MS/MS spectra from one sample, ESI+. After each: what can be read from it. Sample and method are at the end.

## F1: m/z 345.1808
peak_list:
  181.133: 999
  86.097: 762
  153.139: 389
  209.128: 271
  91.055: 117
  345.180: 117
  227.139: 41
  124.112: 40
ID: Ion C19H25N2O4+, likely [M+H]+ of C19H24N2O4; structure open. Estimated probability 0.90. Retention time: 5.7 min.
Annotated peaks: m/z 86.097 C5H12N+; m/z 91.055 C7H7+; m/z 153.139 C9H17N2+; m/z 181.133 C10H17N2O+; m/z 209.128 C11H17N2O2+; m/z 227.139 C11H19N2O3+; m/z 345.180 C19H25N2O4+ precursor

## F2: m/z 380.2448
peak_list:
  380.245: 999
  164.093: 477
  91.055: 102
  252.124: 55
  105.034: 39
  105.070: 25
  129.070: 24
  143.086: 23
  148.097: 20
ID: Small ions: 129.070 C10H9+, 105.070 C8H9+, 91.055 C7H7+. Possible markers: 91.055 (benzyl or tropylium). No formula scored well. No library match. Retention time: 5.4 min.

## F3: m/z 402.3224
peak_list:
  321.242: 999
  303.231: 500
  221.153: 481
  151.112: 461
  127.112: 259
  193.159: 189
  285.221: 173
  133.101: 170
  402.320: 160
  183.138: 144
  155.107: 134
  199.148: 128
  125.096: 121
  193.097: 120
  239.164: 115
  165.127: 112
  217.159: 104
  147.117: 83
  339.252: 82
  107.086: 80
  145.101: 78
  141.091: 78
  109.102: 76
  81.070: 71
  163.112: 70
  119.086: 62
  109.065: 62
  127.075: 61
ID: Ion formula probably C22H44NO5+. A better scan would help confirm this. Estimated probability 0.89. Retention time: 5.1 min.
Annotated peaks: m/z 81.070 C6H9+; m/z 107.086 C8H11+; m/z 109.065 C7H9O+; m/z 109.102 C8H13+; m/z 119.086 C9H11+; m/z 125.096 C8H13O+; m/z 127.075 C7H11O2+; m/z 127.112 C8H15O+; m/z 133.101 C10H13+; m/z 141.091 C8H13O2+; m/z 145.101 C11H13+; m/z 147.117 C11H15+; m/z 151.112 C10H15O+; m/z 155.107 C9H15O2+; m/z 163.112 C11H15O+; m/z 165.127 C11H17O+; m/z 183.138 C11H19O2+; m/z 193.159 C13H21O+; m/z 199.148 C15H19+; m/z 217.159 C15H21O+; m/z 221.153 C14H21O2+; m/z 285.221 C20H29O+; m/z 303.231 C20H31O2+ (loss of C2H13NO3); m/z 321.242 C20H33O3+ (loss of C2H11NO2); m/z 339.252 C20H35O4+ (loss of C2H9NO); m/z 402.320 C22H44NO5+ precursor

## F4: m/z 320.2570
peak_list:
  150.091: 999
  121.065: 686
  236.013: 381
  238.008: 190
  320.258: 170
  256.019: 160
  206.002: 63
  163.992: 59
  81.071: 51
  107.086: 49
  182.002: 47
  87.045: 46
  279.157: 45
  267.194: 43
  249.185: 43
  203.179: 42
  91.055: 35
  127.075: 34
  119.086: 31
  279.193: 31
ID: Ion C20H34NO2+, likely [M+H]+ of C20H33NO2; structure open. Class: Phenols. Estimated probability 0.83. Retention time: 5.3 min.
Candidates for C20H33NO2 [M+H]+, with the chance of each: CCCCCCCCCC(=O)CCNCCc1ccc(O)cc1 (in silico), p=16%; something else, p=84%
Annotated peaks: m/z 81.071 C6H9+; m/z 87.045 C4H7O2+; m/z 107.086 C8H11+; m/z 121.065 C8H9O+; m/z 150.091 C9H12NO+; m/z 203.179 C15H23+; m/z 249.185 C16H25O2+ (loss of C4H9N); m/z 320.258 C20H34NO2+ precursor

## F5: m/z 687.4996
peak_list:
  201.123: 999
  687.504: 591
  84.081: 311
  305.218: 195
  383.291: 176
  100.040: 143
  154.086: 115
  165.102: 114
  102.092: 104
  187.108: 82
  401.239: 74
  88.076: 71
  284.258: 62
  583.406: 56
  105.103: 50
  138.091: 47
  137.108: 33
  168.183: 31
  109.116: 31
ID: Small ions: 165.102 C9H13N2O+, 154.086 C8H12NO2+, 102.092 C5H12NO+, 100.040 C4H6NO2+, 88.076 C4H10NO+, 84.081 C5H10N+. Possible markers: 84.081 (lysine or pipecolate immonium). No formula scored well. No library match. Retention time: 5.4 min.

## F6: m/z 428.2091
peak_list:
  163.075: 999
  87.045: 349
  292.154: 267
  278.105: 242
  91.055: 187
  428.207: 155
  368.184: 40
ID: Small ions: 91.055 C7H7+, 87.045 C4H7O2+. Possible markers: 91.055 (benzyl or tropylium). Tentative formulas, best first: C21H34NO6S+ (93% of fragment height). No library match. Retention time: 5.2 min.

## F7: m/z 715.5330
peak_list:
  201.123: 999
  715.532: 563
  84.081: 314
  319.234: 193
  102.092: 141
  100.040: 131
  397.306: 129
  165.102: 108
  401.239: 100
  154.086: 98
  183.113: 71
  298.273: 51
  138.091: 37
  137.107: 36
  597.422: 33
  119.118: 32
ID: [M+H]+ of C36H70N6O8; a weak lead is CCCCCCCCCCCCC(=O)N(O)CCCCCNC(=O)CCC(=O)N(O)CCCCCNC(=O)CCC(=O)N(O)CCCCCN or something close to it. Class: Fatty Acyls. Estimated probability 0.52. Retention time: 5.6 min.
Candidates for C36H70N6O8 [M+H]+, with the chance of each: CCCCCCCCCCCCC(=O)N(O)CCCCCNC(=O)CCC(=O)N(O)CCCCCNC(=O)CCC(=O)N(O)CCCCCN, p=33%; CC(C)CCCCCCCCCC(=O)N(O)CCCCCNC(=O)CCC(=O)N(O)CCCCCNC(=O)CCC(=O)N(O)CCCCCN, p=29%; something else, p=38%
Annotated peaks: m/z 84.081 C5H10N+; m/z 100.040 C4H6NO2+; m/z 102.092 C5H12NO+; m/z 154.086 C8H12NO2+; m/z 165.102 C9H13N2O+; m/z 183.113 C9H15N2O2+; m/z 201.123 C9H17N2O3+; m/z 298.273 C18H36NO2+; m/z 319.234 C14H31N4O4+; m/z 397.306 C22H41N2O4+; m/z 401.239 C18H33N4O6+; m/z 715.532 C36H71N6O8+ precursor

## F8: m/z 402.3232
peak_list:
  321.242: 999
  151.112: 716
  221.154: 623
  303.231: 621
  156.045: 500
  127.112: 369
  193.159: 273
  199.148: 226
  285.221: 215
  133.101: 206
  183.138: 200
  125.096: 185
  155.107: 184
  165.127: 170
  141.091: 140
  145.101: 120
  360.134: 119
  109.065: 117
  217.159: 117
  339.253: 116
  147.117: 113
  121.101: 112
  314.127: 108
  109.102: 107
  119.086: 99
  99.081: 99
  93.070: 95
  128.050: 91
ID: Small ions: 165.127 C11H17O+, 155.107 C9H15O2+, 147.117 C11H15+, 145.101 C11H13+, 141.091 C8H13O2+, 133.101 C10H13+, 128.050 C9H6N+, 127.112 C8H15O+, 125.096 C8H13O+, 121.101 C9H13+, 119.086 C9H11+, 109.102 C8H13+, 109.065 C7H9O+, 99.081 C6H11O+, 93.070 C7H9+. Tentative formulas, best first: C22H44NO5+ (97% of fragment height). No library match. Retention time: 5.2 min.

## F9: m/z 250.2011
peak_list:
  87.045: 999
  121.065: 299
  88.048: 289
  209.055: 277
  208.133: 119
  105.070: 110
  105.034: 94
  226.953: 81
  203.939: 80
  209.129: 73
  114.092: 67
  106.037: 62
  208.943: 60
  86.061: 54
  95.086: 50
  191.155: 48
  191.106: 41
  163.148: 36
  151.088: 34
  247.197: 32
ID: Ion C12H28NO4+, likely [M+NH4]+ of C12H24O4; structure open. Estimated probability 0.77. Retention time: 5.3 min.
Candidates for C12H24O4 [M+NH4]+, with the chance of each: 2-(2-hexoxyethoxy)ethyl acetate, CCCCCCOCCOCCOC(C)=O (in silico), p=15%; something else, p=85%
Annotated peaks: m/z 87.045 C4H7O2+; m/z 95.086 C7H11+; m/z 105.070 C8H9+; m/z 121.065 C8H9O+

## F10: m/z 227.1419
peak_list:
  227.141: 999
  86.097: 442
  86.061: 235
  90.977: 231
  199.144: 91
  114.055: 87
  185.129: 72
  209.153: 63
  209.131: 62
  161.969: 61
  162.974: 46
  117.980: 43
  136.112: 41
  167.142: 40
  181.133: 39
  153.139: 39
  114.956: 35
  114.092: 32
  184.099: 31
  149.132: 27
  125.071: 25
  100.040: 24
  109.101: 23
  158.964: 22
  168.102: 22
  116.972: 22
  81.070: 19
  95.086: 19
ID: Mass differences fit H2O to 209.131. Small ions: 149.132 C11H17+, 109.101 C8H13+. No formula scored well. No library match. Retention time: 5.6 min.

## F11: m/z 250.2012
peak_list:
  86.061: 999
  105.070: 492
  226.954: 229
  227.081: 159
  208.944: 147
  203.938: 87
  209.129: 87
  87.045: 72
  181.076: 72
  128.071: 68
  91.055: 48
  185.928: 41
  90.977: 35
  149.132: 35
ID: Ion formula probably C12H28NO4+. Estimated probability 0.61. Retention time: 5.4 min.
Annotated peaks: m/z 86.061 C4H8NO+; m/z 87.045 C4H7O2+; m/z 91.055 C7H7+; m/z 105.070 C8H9+; m/z 128.071 C6H10NO2+

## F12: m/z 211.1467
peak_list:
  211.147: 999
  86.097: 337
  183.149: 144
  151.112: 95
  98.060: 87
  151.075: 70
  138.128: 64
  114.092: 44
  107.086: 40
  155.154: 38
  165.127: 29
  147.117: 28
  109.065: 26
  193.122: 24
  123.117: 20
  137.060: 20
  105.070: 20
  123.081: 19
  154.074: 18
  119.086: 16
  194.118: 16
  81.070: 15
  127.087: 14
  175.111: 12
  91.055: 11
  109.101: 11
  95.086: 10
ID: Small ions: 147.117 C11H15+, 123.117 C9H15+, 107.086 C8H11+, 105.070 C8H9+. No formula scored well. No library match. Retention time: 5.1 min.

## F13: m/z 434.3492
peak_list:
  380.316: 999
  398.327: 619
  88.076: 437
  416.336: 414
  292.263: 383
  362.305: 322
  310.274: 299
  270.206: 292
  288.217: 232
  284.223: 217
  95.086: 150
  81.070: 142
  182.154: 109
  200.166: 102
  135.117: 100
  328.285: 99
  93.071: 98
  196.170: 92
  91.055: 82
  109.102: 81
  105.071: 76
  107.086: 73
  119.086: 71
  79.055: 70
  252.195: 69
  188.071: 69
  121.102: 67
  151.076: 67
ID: Mass differences fit 2 H2O to 398.327. Tentative formulas, best first: C23H48NO6+ (74% of fragment height). Top candidate: [M+H]+ of C23H47NO6. Under C23H48NO6+: fragments: 416.336 C23H46NO5+, 398.327 C23H44NO4+, 380.316 C23H42NO3+, 362.305 C23H40NO2+, 328.285 C19H38NO3+, 288.217 C15H30NO4+, 196.170 C12H22NO+, 182.154 C11H20NO+, 151.076 C9H11O2+, 135.117 C10H15+, 121.102 C9H13+, 119.086 C9H11+, 109.102 C8H13+, 107.086 C8H11+, 105.071 C8H9+, 95.086 C7H11+, 93.071 C7H9+, 91.055 C7H7+, 88.076 C4H10NO+, 81.070 C6H9+, 79.055 C6H7+. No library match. Retention time: 5.3 min.

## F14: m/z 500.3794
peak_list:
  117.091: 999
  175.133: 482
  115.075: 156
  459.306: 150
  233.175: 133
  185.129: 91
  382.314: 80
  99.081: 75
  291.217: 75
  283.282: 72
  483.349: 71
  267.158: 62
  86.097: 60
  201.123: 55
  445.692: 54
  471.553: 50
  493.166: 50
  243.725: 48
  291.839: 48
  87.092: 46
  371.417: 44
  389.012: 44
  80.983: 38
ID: Small ions: 117.091 C6H13O2+, 115.075 C6H11O2+, 99.081 C6H11O+, 86.097 C5H12N+. No formula scored well. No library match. Retention time: 5.5 min.

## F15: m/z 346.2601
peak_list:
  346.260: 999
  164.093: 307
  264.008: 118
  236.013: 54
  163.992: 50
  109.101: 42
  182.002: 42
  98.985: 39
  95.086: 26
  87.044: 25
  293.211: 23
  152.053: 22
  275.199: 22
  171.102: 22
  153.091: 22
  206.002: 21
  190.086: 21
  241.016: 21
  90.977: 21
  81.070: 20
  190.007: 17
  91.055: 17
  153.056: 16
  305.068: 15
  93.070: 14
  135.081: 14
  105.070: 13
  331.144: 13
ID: Ion formula probably C18H36NO5+. A better scan would help confirm this. Retention time: 5.3 min.

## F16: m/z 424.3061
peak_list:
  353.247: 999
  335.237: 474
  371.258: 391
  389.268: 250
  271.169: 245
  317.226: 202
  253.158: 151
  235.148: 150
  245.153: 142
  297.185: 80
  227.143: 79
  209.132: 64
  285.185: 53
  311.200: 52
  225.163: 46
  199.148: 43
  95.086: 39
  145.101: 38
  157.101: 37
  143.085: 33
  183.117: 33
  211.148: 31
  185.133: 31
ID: Tentatively 7-Ketodeoxycholic acid, CC(CCC(=O)O)C1CCC2C3C(=O)CC4CC(O)CCC4(C)C3CC(O)C12C (C24H38O5, [M+NH4]+). Class: Steroids and steroid derivatives. Estimated probability 0.66. Retention time: 5.6 min.
Candidates for C24H38O5 [M+NH4]+, with the chance of each: 7-Ketodeoxycholic acid, CC(CCC(=O)O)C1CCC2C3C(=O)CC4CC(O)CCC4(C)C3CC(O)C12C, p=66%; something else, p=34%
Annotated peaks: m/z 199.148 C15H19+; m/z 209.132 C16H17+; m/z 225.163 C17H21+; m/z 227.143 C16H19O+; m/z 311.200 C21H27O2+; m/z 335.237 C24H31O+ (loss of H11NO4); m/z 353.247 C24H33O2+ (loss of H9NO3); m/z 371.258 C24H35O3+ (loss of 2 H2O + NH3); m/z 389.268 C24H37O4+ (loss of H2O + NH3)

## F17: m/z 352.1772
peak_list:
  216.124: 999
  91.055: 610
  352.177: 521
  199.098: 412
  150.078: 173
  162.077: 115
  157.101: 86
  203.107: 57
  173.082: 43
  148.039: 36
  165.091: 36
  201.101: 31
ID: Small ions: 157.101 C12H13+, 91.055 C7H7+. Possible markers: 91.055 (benzyl or tropylium). No formula scored well. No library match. Retention time: 5.2 min.

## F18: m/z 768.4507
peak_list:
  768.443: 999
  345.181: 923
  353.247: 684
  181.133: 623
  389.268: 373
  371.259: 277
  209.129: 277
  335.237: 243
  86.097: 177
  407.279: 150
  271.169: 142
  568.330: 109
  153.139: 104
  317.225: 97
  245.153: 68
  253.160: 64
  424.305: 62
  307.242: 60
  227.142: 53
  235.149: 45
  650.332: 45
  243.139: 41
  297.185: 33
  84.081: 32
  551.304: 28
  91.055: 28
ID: Small ions: 153.139 C9H17N2+, 86.097 C5H12N+. Possible markers: 86.097 (leucine or isoleucine immonium). No formula scored well. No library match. Retention time: 5.6 min.

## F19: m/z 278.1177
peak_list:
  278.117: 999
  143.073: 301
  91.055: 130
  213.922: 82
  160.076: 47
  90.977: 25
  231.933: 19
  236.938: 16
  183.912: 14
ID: Ion C18H16NO2+, likely [M+H]+ of C18H15NO2; structure open. Estimated probability 0.88. Retention time: 5.1 min.
Annotated peaks: m/z 91.055 C7H7+; m/z 143.073 C10H9N+•; m/z 160.076 C10H10NO+; m/z 278.117 C18H16NO2+ precursor

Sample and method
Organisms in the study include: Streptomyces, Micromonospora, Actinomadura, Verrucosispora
Acquired on: Q Exactive
Preparation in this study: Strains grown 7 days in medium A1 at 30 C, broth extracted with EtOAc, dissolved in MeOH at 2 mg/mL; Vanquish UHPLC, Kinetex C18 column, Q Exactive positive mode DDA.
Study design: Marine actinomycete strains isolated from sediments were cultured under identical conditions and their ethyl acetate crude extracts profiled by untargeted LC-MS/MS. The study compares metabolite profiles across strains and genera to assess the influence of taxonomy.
Extract: ethyl acetate
Strain: PTE-030
Material: bacterial culture crude extract
Time: 7 days
Method: Q Exactive, C18, positive mode
Medium: medium A1
Project: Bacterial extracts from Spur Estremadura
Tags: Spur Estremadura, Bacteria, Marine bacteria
